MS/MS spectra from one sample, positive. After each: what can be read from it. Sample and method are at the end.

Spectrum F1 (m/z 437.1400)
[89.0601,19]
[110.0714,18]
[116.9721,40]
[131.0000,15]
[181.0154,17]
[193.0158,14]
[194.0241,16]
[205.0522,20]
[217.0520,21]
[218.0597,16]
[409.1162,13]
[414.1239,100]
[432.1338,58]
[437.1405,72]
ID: By mass alone: 110.0714 C5H8N3+, 89.0601 C4H9O2+. Possible markers: 110.0714 (histidine immonium), 89.0601 (polyethylene glycol unit). Formula: undetermined. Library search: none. Observed at 327 s.

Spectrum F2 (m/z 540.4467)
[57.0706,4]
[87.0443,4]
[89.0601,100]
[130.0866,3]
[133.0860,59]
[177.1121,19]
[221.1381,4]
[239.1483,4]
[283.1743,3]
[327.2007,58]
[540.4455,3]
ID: [M+NH4]+ of C28H58O8; a weak lead is CCCCCCCCCCCCCCOCCOCCOCCOCCOCCOCCOCCO or something close to it. Likely class: Organooxygen compounds. Estimated probability 0.61. Observed at 278 s.
Peak assignments: 327.2007 C14H31O8+; 540.4455 C28H62NO8+ (precursor)
Candidates for C28H58O8 [M+NH4]+, with the chance of each: CCCCCCCCCCCCCCOCCOCCOCCOCCOCCOCCOCCO (61%); something else (39%)

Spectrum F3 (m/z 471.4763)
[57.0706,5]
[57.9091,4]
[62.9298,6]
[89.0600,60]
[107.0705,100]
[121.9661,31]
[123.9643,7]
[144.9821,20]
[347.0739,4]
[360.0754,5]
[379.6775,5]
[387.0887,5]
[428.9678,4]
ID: Ion formula probably C30H63O3+. This ion alone may not settle the call. Estimated probability 0.78. Observed at 239 s.
Peak assignments: 57.0706 C4H9+; 107.0705 C4H11O3+

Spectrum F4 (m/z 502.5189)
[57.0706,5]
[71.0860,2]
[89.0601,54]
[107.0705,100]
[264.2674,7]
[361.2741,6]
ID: By mass alone: 107.0705 C4H11O3+, 89.0601 C4H9O2+, 57.0706 C4H9+. Possible markers: 89.0601 (polyethylene glycol unit). Formula: undetermined. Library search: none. Observed at 268 s.

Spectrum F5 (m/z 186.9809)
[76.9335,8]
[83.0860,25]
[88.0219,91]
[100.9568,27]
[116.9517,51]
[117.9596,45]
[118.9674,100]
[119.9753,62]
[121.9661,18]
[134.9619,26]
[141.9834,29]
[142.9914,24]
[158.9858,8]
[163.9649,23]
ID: Reads as inorganic or metal-containing ion. Estimated probability 0.80. Observed at 255 s.

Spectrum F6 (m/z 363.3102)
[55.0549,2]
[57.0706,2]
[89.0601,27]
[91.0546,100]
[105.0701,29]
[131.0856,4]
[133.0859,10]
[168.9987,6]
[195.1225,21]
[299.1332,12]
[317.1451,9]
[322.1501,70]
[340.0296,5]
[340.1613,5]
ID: [M+H]+ of C20H42O5; a weak lead is 3,6,9,12-Tetraoxatetracosan-1-ol, CCCCCCCCCCCCOCCOCCOCCOCCO or something close to it. Likely class: Organooxygen compounds. Estimated probability 0.58. Observed at 344 s.
Peak assignments: 91.0546 C7H7+; 105.0701 C8H9+; 195.1225 C8H19O5+
Candidates for C20H42O5 [M+H]+, with the chance of each: 3,6,9,12-Tetraoxatetracosan-1-ol, CCCCCCCCCCCCOCCOCCOCCOCCO (18%); something else (82%)

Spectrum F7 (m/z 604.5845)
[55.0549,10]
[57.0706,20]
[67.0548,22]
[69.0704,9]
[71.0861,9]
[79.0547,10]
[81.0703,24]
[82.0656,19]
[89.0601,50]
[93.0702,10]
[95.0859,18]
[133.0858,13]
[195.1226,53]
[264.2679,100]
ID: By mass alone: 95.0859 C7H11+, 93.0702 C7H9+, 89.0601 C4H9O2+, 82.0656 C5H8N+, 81.0703 C6H9+, 79.0547 C6H7+, 71.0861 C5H11+, 69.0704 C5H9+, 67.0548 C5H7+, 57.0706 C4H9+, 55.0549 C4H7+. Possible markers: 89.0601 (polyethylene glycol unit). Formula: undetermined. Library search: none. Observed at 238 s.

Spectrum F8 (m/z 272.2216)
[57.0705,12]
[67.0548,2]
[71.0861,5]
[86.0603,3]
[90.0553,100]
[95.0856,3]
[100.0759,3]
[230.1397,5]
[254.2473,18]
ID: A weak lead: FA 12:0 amide of alanine, C15H29NO3, [M+H]+. Estimated probability 0.90. Observed at 291 s.
Peak assignments: 57.0705 C4H9+; 71.0861 C5H11+; 90.0553 C3H8NO2+

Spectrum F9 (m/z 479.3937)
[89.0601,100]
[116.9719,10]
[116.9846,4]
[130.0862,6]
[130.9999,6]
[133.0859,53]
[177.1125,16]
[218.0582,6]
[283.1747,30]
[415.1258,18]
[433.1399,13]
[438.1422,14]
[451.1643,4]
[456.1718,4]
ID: Ion formula probably C26H55O7+. This ion alone may not settle the call. Estimated probability 0.90. Observed at 267 s.
Peak assignments: 283.1747 C12H27O7+

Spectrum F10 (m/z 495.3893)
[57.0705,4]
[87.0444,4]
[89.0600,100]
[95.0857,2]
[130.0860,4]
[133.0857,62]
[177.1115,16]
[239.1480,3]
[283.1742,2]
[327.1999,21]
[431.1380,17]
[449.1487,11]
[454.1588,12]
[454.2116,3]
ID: Ion formula probably C26H55O8+. This ion alone may not settle the call. Estimated probability 0.76. Observed at 265 s.
Peak assignments: 89.0600 C4H9O2+; 133.0857 C6H13O3+; 177.1115 C8H17O4+

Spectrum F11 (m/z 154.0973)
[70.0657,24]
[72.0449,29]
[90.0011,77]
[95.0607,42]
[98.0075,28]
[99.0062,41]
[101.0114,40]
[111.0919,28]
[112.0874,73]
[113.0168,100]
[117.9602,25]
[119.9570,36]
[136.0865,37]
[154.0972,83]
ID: Ion formula C7H12N3O+; adduct and structure open. Observed at 321 s.

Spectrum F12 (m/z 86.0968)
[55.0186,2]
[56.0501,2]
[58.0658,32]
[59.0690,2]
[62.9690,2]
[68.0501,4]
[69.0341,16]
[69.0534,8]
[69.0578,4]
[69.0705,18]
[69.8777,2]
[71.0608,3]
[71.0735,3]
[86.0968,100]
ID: C5H12N+; most likely C5H11N as [M+H]+. No structure assigned. Estimated probability 0.78. Observed at 272 s.
Peak assignments: 56.0501 C3H6N+ (C2H6 lost); 58.0658 C3H8N+ (C2H4 lost); 69.0705 C5H9+ (NH3 lost); 86.0968 C5H12N+ (precursor)
Candidates for C5H11N [M+H]+, with the chance of each: pentan-3-imine, CCC(=N)CC (6%); pentan-2-imine, CCCC(C)=N (4%); something else (90%)

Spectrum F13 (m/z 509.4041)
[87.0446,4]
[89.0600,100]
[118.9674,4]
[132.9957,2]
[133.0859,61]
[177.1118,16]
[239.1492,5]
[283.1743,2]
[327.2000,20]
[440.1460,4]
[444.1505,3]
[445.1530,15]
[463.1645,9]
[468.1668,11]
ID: C27H57O8+; most likely C27H56O8 as [M+H]+. No structure assigned. Estimated probability 0.78. Observed at 294 s.
Peak assignments: 239.1492 C10H23O6+
Candidates for C27H56O8 [M+H]+, with the chance of each: CCCCCCCCCCCCCOCCOCCOCCOCCOCCOCCOCCO (10%); something else (90%)

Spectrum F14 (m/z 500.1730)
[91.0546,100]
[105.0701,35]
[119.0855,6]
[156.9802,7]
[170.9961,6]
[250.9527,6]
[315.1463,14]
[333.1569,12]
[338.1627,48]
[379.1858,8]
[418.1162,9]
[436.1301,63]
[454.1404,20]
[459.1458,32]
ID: By mass alone: 119.0855 C9H11+, 105.0701 C8H9+, 91.0546 C7H7+. Possible markers: 91.0546 (benzyl or tropylium). Formula: undetermined. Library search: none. Observed at 347 s.

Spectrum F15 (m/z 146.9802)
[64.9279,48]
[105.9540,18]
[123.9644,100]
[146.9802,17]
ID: Reads as inorganic or metal-containing ion. Estimated probability 0.80. Observed at 343 s.

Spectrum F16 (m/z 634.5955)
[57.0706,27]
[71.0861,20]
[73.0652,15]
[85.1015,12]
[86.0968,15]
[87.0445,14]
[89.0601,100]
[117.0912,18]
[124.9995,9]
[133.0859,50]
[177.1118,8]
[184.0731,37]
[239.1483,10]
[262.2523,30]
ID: By mass alone: 133.0859 C6H13O3+, 117.0912 C6H13O2+, 89.0601 C4H9O2+, 87.0445 C4H7O2+, 86.0968 C5H12N+, 85.1015 C6H13+, 73.0652 C4H9O+, 71.0861 C5H11+, 57.0706 C4H9+. Possible markers: 133.0859 (polyethylene glycol unit), 89.0601 (polyethylene glycol unit). Formula: undetermined. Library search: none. Observed at 244 s.

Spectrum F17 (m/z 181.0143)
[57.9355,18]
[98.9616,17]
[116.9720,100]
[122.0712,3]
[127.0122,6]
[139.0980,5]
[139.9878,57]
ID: Reads as inorganic or metal-containing ion. Estimated probability 0.80. Observed at 253 s.

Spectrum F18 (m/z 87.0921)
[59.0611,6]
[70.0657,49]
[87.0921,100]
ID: C4H11N2+; most likely C4H10N2 as [M+H]+. No structure assigned. Estimated probability 0.87. Observed at 306 s.
Peak assignments: 59.0611 C2H7N2+ (C2H4 lost); 70.0657 C4H8N+ (NH3 lost); 87.0921 C4H11N2+ (precursor)

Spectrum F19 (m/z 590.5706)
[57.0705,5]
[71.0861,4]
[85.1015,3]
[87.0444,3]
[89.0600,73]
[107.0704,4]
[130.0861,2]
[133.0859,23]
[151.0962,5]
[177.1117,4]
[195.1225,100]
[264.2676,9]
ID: Ion formula probably C35H76NO5+. Estimated probability 0.58. Observed at 227 s.
Peak assignments: 57.0705 C4H9+; 151.0962 C6H15O4+; 195.1225 C8H19O5+
Candidates for C35H72O5 [M+NH4]+, with the chance of each: CCCCCCCCCCCCCCCCCCCCCCCCCCCOCCOCCOCCOCCO (in silico) (18%); something else (82%)

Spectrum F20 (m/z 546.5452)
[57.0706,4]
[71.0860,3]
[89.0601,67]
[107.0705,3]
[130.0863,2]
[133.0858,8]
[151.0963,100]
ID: C33H72NO4+; most likely C33H68O4 as [M+NH4]+. No structure assigned. Estimated probability 0.75. Observed at 231 s.
Peak assignments: 151.0963 C6H15O4+
Candidates for C33H68O4 [M+NH4]+, with the chance of each: CCCCCCCCCCCCCCCCCCCCCCCCCCCOCCOCCOCCO (in silico) (20%); something else (80%)

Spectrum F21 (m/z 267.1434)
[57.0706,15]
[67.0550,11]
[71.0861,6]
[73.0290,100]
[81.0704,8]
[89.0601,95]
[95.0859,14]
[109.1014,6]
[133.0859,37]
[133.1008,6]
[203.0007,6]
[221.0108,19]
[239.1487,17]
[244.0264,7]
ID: C11H23O7+; most likely C11H22O7 as [M+H]+. No structure assigned. Likely class: Carboxylic acids and derivatives. Estimated probability 0.81. Observed at 342 s.
Peak assignments: 57.0706 C4H9+; 67.0550 C5H7+; 71.0861 C5H11+; 73.0290 C3H5O2+; 81.0704 C6H9+; 89.0601 C4H9O2+; 95.0859 C7H11+; 109.1014 C8H13+; 133.0859 C6H13O3+; 133.1008 C10H13+; 239.1487 C10H23O6+ (CO lost)
Candidates for C11H22O7 [M+H]+, with the chance of each: O=COCCOCCOCCOCCOCCO (in silico) (20%); something else (80%)

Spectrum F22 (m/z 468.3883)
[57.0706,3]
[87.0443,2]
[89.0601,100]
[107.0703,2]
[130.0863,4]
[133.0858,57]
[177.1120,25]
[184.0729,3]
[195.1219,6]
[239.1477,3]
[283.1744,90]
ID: C24H54NO7+; most likely C24H50O7 as [M+NH4]+. No structure assigned. Likely class: Organooxygen compounds. Estimated probability 0.84. Observed at 233 s.
Peak assignments: 283.1744 C12H27O7+
Candidates for C24H50O7 [M+NH4]+, with the chance of each: Hexaethylene glycol monododecyl ether, CCCCCCCCCCCCOCCOCCOCCOCCOCCOCCO (21%); CCCCCCCCCCC(C)OCCOCCOCCOCCOCCOCCO (in silico) (5%); something else (74%)

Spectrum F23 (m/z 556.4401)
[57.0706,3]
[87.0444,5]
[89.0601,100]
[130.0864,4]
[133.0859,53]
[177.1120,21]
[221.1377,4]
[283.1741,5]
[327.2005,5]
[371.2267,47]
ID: [M+NH4]+ of C28H58O9; probably Octaethylene glycol monododecyl ether, CCCCCCCCCCCCOCCOCCOCCOCCOCCOCCOCCOCCO or a near isomer. Likely class: Organooxygen compounds. Estimated probability 0.74. Observed at 267 s.
Peak assignments: 87.0444 C4H7O2+; 89.0601 C4H9O2+; 133.0859 C6H13O3+; 177.1120 C8H17O4+; 327.2005 C14H31O8+; 371.2267 C16H35O9+
Candidates for C28H58O9 [M+NH4]+, with the chance of each: Octaethylene glycol monododecyl ether, CCCCCCCCCCCCOCCOCCOCCOCCOCCOCCOCCOCCO (74%); something else (26%)

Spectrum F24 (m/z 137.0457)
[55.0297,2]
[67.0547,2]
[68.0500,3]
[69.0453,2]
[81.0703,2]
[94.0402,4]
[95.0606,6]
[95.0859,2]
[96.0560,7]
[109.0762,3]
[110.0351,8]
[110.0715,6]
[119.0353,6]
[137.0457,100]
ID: [M+H]+ of C5H4N4O; a weak lead is Hypoxanthine, Oc1ncnc2nc[nH]c12 or something close to it. Observed at 298 s.

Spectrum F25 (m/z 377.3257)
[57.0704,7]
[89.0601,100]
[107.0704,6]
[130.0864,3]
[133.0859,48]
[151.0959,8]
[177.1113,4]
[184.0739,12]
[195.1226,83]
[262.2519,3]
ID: [M+H]+ of C21H44O5; a weak lead is 2-[2-[2-(2-tridecoxyethoxy)ethoxy]ethoxy]ethanol, CCCCCCCCCCCCCOCCOCCOCCOCCO or something close to it. Estimated probability 0.52. Observed at 314 s.
Peak assignments: 57.0704 C4H9+; 107.0704 C4H11O3+; 151.0959 C6H15O4+; 195.1226 C8H19O5+
Candidates for C21H44O5 [M+H]+, with the chance of each: 2-[2-[2-(2-tridecoxyethoxy)ethoxy]ethoxy]ethanol, CCCCCCCCCCCCCOCCOCCOCCOCCO (34%); something else (66%)

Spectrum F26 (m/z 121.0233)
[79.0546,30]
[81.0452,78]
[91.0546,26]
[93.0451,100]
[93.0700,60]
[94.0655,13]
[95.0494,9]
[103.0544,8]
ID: Formula: undetermined. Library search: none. Observed at 331 s.

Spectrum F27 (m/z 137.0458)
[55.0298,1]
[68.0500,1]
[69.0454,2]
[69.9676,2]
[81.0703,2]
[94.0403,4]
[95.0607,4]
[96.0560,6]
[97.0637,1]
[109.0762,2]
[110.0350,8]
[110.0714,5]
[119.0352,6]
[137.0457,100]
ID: [M+H]+ of C5H4N4O; a weak lead is Hypoxanthine, Oc1ncnc2nc[nH]c12 or something close to it. Observed at 324 s.

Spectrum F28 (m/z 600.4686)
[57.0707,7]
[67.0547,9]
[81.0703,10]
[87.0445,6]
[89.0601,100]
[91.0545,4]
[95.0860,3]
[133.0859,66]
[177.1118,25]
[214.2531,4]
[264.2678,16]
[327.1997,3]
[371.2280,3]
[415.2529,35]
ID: [M+NH4]+ of C30H62O10; probably Polidocanol, CCCCCCCCCCCCOCCOCCOCCOCCOCCOCCOCCOCCOCCO or a near isomer. Estimated probability 0.83. Observed at 300 s.
Peak assignments: 57.0707 C4H9+; 67.0547 C5H7+; 81.0703 C6H9+; 87.0445 C4H7O2+; 89.0601 C4H9O2+; 133.0859 C6H13O3+; 177.1118 C8H17O4+; 264.2678 C18H34N+; 415.2529 C18H39O10+
Candidates for C30H62O10 [M+NH4]+, with the chance of each: Polidocanol, CCCCCCCCCCCCOCCOCCOCCOCCOCCOCCOCCOCCOCCO (83%); something else (17%)

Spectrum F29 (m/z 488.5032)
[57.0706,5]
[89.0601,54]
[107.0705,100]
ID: C30H66NO3+; most likely C30H62O3 as [M+NH4]+. No structure assigned. Estimated probability 0.82. Observed at 233 s.
Peak assignments: 57.0706 C4H9+; 107.0705 C4H11O3+
Candidates for C30H62O3 [M+NH4]+, with the chance of each: CCCCCCCCCCCCCCCCCCCCCCCCCCOCCOCCO (in silico) (17%); 1-[2-(2-tridecoxyethoxy)ethoxy]tridecane, CCCCCCCCCCCCCOCCOCCOCCCCCCCCCCCCC (7%); something else (76%)

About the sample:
Acquired on: q-exactive plus
Run type: blank
Dataset: chronic-stage Chagas disease - inner vs outer left ventricle (mouse)
